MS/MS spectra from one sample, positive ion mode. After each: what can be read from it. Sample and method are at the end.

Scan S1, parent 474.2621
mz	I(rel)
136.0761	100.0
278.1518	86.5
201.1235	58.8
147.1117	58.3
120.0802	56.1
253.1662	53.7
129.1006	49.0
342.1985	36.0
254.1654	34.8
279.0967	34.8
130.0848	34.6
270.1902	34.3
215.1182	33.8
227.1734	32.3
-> Low-mass fragments fit 147.1117 C6H15N2O2+, 136.0761 C8H10NO+, 120.0802 C8H10N+. Often a marker: 136.0761 (tyrosine immonium), 120.0802 (phenylalanine immonium); isomers are possible. Eluted at 272 s.

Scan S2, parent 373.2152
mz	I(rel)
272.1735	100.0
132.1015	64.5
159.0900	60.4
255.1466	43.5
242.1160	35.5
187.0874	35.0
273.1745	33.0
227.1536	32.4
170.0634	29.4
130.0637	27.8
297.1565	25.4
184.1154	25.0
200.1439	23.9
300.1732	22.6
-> Unknown. Eluted at 274 s.

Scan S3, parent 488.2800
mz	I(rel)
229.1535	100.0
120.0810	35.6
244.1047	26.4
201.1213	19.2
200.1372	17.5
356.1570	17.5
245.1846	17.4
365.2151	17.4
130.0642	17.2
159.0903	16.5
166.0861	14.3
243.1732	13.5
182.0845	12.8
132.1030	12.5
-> Low-mass fragments fit 130.0642 C9H8N+, 120.0810 C8H10N+. Often a marker: 130.0642 (indole methylene), 120.0810 (phenylalanine immonium); isomers are possible. Eluted at 278 s.

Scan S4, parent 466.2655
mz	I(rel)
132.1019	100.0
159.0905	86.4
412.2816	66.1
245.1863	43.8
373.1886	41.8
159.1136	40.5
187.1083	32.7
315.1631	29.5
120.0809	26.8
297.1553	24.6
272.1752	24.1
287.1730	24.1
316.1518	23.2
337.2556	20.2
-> Low-mass fragments fit 159.0905 C10H11N2+, 132.1019 C6H14NO2+, 120.0809 C8H10N+. Often a marker: 159.0905 (tryptophan immonium), 120.0809 (phenylalanine immonium); isomers are possible. Eluted at 283 s.

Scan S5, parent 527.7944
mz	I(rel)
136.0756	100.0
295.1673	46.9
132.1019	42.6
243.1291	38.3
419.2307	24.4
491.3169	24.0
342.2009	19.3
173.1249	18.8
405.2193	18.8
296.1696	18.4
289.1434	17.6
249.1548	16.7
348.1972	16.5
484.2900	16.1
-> Low-mass fragments fit 136.0756 C8H10NO+, 132.1019 C6H14NO2+. Often a marker: 136.0756 (tyrosine immonium); isomers are possible. Eluted at 297 s.

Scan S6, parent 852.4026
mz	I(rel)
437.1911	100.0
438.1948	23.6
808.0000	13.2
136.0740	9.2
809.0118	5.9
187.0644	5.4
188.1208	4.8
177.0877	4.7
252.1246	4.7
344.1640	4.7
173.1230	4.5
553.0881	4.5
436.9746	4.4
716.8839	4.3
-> Ion formula probably C48H60NaO12+. The selected precursor is its M+1 isotope peak. Confidence 0.52. Eluted at 343 s.

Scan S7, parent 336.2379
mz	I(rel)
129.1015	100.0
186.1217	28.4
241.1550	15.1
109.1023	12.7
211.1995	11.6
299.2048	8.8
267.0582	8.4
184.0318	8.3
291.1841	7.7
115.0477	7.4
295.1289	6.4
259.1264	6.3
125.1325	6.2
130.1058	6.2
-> Low-mass fragments fit 125.1325 C9H17+. Eluted at 351 s.

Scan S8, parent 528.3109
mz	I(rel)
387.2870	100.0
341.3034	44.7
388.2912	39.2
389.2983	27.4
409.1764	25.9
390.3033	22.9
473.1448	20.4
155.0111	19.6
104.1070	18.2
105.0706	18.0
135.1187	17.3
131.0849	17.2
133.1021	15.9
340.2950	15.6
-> Low-mass fragments fit 131.0849 C10H11+, 105.0706 C8H9+, 104.1070 C5H14NO+. Often a marker: 104.1070 (choline); isomers are possible. Eluted at 385 s.

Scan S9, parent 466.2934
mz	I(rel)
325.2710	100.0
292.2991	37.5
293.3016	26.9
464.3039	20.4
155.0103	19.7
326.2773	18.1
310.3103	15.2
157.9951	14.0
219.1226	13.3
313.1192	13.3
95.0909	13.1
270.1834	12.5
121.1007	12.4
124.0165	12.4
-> Ion formula probably C22H45NO7P+. This scan alone may not settle the call. Eluted at 387 s.

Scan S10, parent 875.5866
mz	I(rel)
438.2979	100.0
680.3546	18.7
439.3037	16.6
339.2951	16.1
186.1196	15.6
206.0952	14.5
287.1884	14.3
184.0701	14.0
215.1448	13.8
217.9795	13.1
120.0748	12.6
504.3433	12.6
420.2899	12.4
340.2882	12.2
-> Ion formula probably C42H89N2O12P2+. This ion alone may not settle the call. Confidence 0.76. Eluted at 403 s.
Peak formulas, by exact mass: 206.0952: C15H12N+; 504.3433: C26H51NO6P+

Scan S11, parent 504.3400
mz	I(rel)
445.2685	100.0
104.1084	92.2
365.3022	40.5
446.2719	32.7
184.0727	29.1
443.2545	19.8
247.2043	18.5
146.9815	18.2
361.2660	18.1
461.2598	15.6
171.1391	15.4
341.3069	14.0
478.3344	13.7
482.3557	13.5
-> A weak lead: LPC O-16:0, C24H52NO6P, [M+Na]+. Eluted at 406 s.

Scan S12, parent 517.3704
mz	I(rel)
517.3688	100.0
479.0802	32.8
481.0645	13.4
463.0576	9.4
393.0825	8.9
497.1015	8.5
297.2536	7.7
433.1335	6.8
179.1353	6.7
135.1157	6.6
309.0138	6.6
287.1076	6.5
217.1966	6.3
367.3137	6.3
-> Ion formula probably C26H54NaO8+. This ion alone may not settle the call. Eluted at 429 s.

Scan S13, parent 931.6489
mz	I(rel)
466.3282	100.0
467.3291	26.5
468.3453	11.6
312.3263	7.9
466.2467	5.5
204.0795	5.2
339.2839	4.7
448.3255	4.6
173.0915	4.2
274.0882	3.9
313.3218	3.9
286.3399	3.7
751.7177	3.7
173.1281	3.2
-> A weak lead: LPE O-18:1, C23H48NO6P, [2M+H]+. This ion alone may not settle the call. Confidence 0.62. Eluted at 437 s.
Peak formulas, by exact mass: 173.0915: C7H13N2O3+; 204.0795: C15H10N+; 312.3263: C20H42NO+

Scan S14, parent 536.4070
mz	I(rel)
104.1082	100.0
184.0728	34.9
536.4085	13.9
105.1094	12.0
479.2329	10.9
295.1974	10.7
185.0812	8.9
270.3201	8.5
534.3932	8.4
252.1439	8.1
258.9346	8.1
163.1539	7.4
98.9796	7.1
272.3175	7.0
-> Ion formula probably C28H59NO6P+. This scan alone may not settle the call. Eluted at 442 s.

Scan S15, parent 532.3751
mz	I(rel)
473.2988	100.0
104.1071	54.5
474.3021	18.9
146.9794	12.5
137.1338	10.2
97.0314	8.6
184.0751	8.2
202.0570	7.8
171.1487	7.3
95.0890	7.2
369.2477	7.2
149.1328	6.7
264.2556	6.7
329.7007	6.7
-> Low-mass fragments fit 149.1328 C11H17+, 104.1071 C5H14NO+. Often a marker: 104.1071 (choline); isomers are possible. Eluted at 447 s.

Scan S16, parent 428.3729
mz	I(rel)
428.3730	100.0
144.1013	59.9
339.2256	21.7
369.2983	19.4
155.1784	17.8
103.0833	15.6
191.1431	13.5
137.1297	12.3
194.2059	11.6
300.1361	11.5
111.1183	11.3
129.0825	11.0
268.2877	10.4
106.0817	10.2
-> Precursor loses C3H9N to 369.2983. Low-mass fragments fit 155.1784 C11H23+. Eluted at 455 s.

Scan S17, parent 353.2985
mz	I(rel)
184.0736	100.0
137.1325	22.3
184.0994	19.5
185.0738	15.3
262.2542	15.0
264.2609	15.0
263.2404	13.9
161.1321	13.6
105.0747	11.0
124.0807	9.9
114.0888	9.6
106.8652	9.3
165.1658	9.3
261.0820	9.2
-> Low-mass fragments fit 137.1325 C10H17+. Eluted at 460 s.

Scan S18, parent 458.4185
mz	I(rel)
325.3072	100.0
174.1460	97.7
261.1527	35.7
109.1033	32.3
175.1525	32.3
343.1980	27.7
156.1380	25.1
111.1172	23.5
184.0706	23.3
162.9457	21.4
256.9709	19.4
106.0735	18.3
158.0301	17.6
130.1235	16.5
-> Ion formula probably C27H56NO4+. Some main peaks are unassigned, so the spectrum may be mixed. Eluted at 463 s.

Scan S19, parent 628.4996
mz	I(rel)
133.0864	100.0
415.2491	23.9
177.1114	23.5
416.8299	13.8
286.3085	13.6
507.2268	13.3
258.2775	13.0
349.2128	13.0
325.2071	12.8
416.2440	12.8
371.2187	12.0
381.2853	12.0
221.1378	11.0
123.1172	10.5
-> Ion formula probably C32H70NO10+. This scan alone may not settle the call. Confidence 0.69. Eluted at 467 s.
Peak formulas, by exact mass: 123.1172: C9H15+; 133.0864: C6H13O3+; 177.1114: C8H17O4+; 221.1378: C10H21O5+; 258.2775: C16H36NO+; 286.3085: C18H40NO+; 381.2853: C19H41O7+; 415.2491: C18H39O10+
Structure candidates for C32H66O10 [M+NH4]+, most likely first: CCCCCCCCCCCCCCOCCOCCOCCOCCOCCOCCOCCOCCOCCO 0.27; none of these 0.73

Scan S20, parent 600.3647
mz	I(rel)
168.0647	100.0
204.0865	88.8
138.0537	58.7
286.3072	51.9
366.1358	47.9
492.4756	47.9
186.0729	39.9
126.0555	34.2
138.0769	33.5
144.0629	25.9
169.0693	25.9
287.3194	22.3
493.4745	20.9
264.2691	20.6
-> Low-mass fragments fit 126.0555 C6H8NO2+. Eluted at 504 s.

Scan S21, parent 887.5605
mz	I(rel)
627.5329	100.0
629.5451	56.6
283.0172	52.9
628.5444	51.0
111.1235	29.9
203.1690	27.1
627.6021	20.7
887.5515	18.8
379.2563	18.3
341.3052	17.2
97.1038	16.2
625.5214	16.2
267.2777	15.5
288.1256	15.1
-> Probably PI 38:4, C47H83O13P, as [M+H]+. Confidence 0.75. Eluted at 505 s.
Peak formulas, by exact mass: 341.3052: C21H41O3+; 627.5329: C41H71O4+; 627.6021: C43H79O2+; 628.5444: C41H72O4+•; 629.5451: C41H73O4+; 887.5515: precursor

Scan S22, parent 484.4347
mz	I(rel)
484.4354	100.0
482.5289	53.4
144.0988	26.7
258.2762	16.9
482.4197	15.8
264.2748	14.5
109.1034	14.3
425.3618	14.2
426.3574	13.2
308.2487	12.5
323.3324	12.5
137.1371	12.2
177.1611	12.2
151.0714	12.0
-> Precursor loses C3H9N to 425.3618. Eluted at 516 s.

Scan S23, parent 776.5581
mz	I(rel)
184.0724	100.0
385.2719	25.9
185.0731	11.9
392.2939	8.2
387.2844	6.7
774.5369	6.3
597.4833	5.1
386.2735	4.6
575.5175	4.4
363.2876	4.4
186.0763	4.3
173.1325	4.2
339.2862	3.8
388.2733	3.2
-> Ion formula probably C45H79NO7P+. Confidence 0.64. Eluted at 550 s.
Peak formulas, by exact mass: 173.1325: C13H17+; 363.2876: C23H39O3+; 392.2939: C27H38NO+

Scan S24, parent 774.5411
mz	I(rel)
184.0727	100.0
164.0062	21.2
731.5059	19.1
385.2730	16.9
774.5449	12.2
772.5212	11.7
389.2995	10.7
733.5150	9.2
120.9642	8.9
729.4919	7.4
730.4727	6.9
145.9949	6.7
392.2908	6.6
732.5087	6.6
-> Ion formula probably C45H77NO7P+. Eluted at 599 s.
Peak formulas, by exact mass: 385.2730: C25H37O3+; 730.4727: C42H69NO7P+ (C3H8 lost); 733.5150: C43H74O7P+ (C2H3N lost); 774.5449: precursor

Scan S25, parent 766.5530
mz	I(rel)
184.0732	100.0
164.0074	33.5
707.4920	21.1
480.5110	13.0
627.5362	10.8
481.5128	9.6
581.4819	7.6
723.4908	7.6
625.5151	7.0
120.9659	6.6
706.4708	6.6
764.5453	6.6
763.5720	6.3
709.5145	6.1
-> Ion formula probably C40H81NO10P+. Likely class: Glycerophospholipids. Confidence 0.58. Eluted at 610 s.
Peak formulas, by exact mass: 480.5110: C32H66NO+; 625.5151: C34H74O7P+

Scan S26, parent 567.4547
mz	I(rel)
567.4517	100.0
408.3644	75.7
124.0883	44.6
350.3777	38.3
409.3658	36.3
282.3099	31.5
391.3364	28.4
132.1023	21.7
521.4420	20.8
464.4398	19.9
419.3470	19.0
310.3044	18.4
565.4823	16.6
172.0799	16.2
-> Low-mass fragments fit 132.1023 C6H14NO2+. Eluted at 641 s.

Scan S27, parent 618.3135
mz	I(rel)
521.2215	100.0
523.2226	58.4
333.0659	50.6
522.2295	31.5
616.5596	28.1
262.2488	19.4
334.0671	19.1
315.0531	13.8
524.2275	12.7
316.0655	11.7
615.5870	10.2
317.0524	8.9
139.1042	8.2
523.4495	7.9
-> Unassigned. Eluted at 643 s.

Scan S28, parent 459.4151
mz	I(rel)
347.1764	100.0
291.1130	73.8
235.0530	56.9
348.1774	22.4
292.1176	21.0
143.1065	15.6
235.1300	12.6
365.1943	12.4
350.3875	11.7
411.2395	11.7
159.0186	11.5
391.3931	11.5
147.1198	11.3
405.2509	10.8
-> Unassigned. Eluted at 645 s.

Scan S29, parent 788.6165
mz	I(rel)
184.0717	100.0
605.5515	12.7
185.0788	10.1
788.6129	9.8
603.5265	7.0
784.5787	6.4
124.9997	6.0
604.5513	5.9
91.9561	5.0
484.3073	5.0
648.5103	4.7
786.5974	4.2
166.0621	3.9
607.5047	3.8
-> Probably PC 36:1, C44H86NO8P, as [M+H]+. Confidence 0.85. Eluted at 648 s.
Peak formulas, by exact mass: 124.9997: C2H6O4P+; 185.0788: C9H13O4+; 788.6129: precursor

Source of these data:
Organism or sample type: Homo sapiens
Instrument: maXis
Study design: Sputum from cystic fibrosis patients was cultured at different pH values (5 to 8.5) to see how pH changes the sputum metabolome. Each patient sample is compared across the pH series, with uncultured sputum and a control series (Con) also included.
Clinical group: cystic fibrosis
Treatment: uncultured sputum
Material: cystic fibrosis sputum
Data set: WinCF pH Experiment Dec 2015
MassIVE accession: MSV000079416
